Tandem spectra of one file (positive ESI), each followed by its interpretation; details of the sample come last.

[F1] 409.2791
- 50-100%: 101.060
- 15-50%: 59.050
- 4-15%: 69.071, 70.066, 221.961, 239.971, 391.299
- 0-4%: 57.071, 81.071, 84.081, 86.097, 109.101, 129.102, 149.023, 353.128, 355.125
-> By mass alone: 101.060 C5H9O2+, 70.066 C4H8N+, 69.071 C5H9+, 59.050 C3H7O+. Eluted at 8.3 min.

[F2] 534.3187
- 50-100%: 184.073 [C5H15NO4P+]
- 15-50%: 104.107 [C5H14NO+]
- 4-15%: 86.097 [C5H12N+]
- 0-4%: 498.298
-> Likely the lipid PC 18:2 (C26H48NO8P, [M+H]+). Estimated probability 0.88. Eluted at 8.3 min.

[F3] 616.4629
- 50-100%: 59.050 [C3H7O+]
- 15-50%: 66.993, 117.091 [C6H13O2+]
- 4-15%: 57.034 [C3H5O+]
- 0-4%: 81.031, 99.952, 101.060, 115.075, 175.132, 298.309, 305.847, 337.740, 358.208, 480.235, 525.603, 574.083, 601.303
-> [M+NH4]+ of C30H62O11; best candidate, uncertain: PPG (10), CC(O)COC(C)COC(C)COC(C)COC(C)COC(C)COC(C)COC(C)COC(C)COC(C)CO. Likely class: Organooxygen compounds. Estimated probability 0.57. Eluted at 8.6 min.
Ranked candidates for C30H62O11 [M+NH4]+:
- PPG (10), CC(O)COC(C)COC(C)COC(C)COC(C)COC(C)COC(C)COC(C)COC(C)COC(C)CO, p=0.57
- CC(O)COC(C)COC(C)COC(C)COC(C)COCC(C)OCC(C)OCC(C)OCC(C)OCC(C)O, p=0.06
- something else, p=0.37

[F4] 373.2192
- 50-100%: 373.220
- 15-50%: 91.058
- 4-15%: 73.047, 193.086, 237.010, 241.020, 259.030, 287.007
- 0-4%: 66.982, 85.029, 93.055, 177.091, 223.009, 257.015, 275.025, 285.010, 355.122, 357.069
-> By mass alone: 93.055 C3H9O3+, 85.029 C4H5O2+. Eluted at 8.4 min.

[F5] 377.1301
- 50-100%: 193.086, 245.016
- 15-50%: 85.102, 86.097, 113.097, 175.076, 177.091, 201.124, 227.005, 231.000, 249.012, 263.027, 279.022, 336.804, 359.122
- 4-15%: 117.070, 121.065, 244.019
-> Precursor loses H2O to 359.122. Candidate ion formulas, none certain: C13H21N4O9+ 0.67; C19H19F2N2O4+ 0.08. If right, neutral C13H20N4O9, [M+H]+. Assuming C13H21N4O9+: fragments: 359.122 C13H19N4O8+, 279.022 C6H7N4O9+, 263.027 C6H7N4O8+, 245.016 C6H5N4O7+, 231.000 C5H3N4O7+, 201.124 C9H17N2O3+, 193.086 C11H13O3+, 177.091 C11H13O2+, 175.076 C11H11O2+, 121.065 C8H9O+, 117.070 C9H9+, 113.097 C7H13O+, 86.097 C5H12N+, 85.102 C6H13+. Eluted at 8.5 min.

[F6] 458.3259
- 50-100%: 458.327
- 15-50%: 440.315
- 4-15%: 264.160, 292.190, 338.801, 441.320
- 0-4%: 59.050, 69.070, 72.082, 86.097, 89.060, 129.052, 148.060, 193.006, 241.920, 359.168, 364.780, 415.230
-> Ion formula C28H44NO4+; adduct and structure open. Eluted at 8.3 min.

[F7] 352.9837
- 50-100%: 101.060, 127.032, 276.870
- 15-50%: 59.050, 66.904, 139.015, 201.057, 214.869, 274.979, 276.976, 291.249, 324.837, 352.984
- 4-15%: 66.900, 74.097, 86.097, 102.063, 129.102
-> By mass alone: 129.102 C6H13N2O+, 101.060 C5H9O2+, 86.097 C5H12N+, 74.097 C4H12N+, 59.050 C3H7O+. Eluted at 8.2 min.

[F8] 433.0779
- 50-100%: 98.985, 127.033 [C5H7N2S+], 168.077 [C7H10N3O2+], 200.049 [C7H10N3O2S+]
- 15-50%: 156.059 [C6H10N3S+], 201.057, 202.064, 233.029, 433.079 [C14H21N6O4S3+ (precursor)]
- 4-15%: 86.097 [C5H12N+], 89.060, 128.041, 133.086, 149.023 [C8H5O3+], 234.036 [C7H12N3O2S2+], 266.009 [C7H12N3O2S3+], 338.849
- 0-4%: 210.950
-> Likely formula C14H20N6O4S3 ([M+H]+, ion C14H21N6O4S3+). Estimated probability 0.88. Eluted at 8.3 min.
Ranked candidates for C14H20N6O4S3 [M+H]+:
- Cn1cnc(SSSc2ncn(C)c2CC(N)C(=O)O)c1CC(N)C(=O)O (in silico), p=0.19
- something else, p=0.81

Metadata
Organism or sample type: Bathymodiolus azoricus
Instrument: Q Exactive
Preparation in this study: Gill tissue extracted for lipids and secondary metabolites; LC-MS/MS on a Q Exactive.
Material: gill tissue
Dataset: Bathymodiolus comp
